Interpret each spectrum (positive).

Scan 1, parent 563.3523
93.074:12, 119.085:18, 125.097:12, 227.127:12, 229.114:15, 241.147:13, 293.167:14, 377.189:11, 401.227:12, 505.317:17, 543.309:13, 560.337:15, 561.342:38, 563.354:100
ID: Fragments with one fitting formula: 119.085 C9H11+. No confident formula. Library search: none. tR 5.5 min.

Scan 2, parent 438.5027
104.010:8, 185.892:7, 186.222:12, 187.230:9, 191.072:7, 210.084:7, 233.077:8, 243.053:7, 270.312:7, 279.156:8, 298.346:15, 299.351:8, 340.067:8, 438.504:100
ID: Best ion formula, uncertain: C30H64N+. tR 9.1 min.

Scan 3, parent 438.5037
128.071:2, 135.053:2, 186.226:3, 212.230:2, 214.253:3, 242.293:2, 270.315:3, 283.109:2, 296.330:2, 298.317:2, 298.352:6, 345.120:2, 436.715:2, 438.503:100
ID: Best ion formula, uncertain: C30H64N+. tR 8.6 min.

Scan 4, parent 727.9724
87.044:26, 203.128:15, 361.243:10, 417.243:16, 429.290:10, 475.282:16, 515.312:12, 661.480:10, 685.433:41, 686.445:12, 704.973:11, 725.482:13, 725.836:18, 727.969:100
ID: Fragments with one fitting formula: 87.044 C4H7O2+. No confident formula. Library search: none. tR 8.4 min.

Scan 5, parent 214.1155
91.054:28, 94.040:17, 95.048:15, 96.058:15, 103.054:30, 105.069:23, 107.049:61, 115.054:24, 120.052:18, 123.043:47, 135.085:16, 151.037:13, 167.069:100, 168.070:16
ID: No confident formula. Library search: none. tR 2.3 min.

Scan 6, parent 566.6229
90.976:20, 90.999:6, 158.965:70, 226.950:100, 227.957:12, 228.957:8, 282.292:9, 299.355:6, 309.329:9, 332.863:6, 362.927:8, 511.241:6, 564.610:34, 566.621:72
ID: Best ion formula, uncertain: C38H80NO+. A better scan would help confirm this. Much of the strong signal is not assigned to this ion. tR 10.0 min.

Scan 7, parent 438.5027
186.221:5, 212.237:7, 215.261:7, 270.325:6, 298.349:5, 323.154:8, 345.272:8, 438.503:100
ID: Best ion formula, uncertain: C30H64N+. tR 7.4 min.

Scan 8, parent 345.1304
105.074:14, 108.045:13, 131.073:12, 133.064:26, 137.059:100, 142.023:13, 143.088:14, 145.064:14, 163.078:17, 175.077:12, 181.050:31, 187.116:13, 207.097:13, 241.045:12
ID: Best ion formula, uncertain: C17H22NaO6+. tR 3.3 min.
Peaks: 133.064 = C9H9O+; 137.059 = C8H9O2+; 145.064 = C10H9O+; 181.050 = C9H9O4+

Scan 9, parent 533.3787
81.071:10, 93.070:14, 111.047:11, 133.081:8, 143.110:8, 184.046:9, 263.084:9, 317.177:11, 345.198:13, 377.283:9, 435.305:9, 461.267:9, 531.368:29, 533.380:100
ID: Fragments with one fitting formula: 93.070 C7H9+, 81.071 C6H9+. No confident formula. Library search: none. tR 5.7 min.

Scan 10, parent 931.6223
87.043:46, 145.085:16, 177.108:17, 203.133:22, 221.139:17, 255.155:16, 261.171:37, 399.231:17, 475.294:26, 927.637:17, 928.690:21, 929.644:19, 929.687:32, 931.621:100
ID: Best ion formula, uncertain: C52H87N2O12+. tR 9.4 min.

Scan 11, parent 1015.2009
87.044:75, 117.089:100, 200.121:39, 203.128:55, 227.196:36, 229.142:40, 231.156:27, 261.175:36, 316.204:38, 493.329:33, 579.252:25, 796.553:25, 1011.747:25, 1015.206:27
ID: Fragments with one fitting formula: 87.044 C4H7O2+. No confident formula. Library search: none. tR 9.8 min.

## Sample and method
Organism: Homo sapiens
Acquired on: maXis
This injection: extract: methanol 100%; method: reverse phase C18, ESI positive, maXis Impact HD; time: clinic visit; treatment: immunosuppressant therapy after organ transplant; material: face skin swab; clinical group: transplant recipients, chronic illness; side: Right
Dataset: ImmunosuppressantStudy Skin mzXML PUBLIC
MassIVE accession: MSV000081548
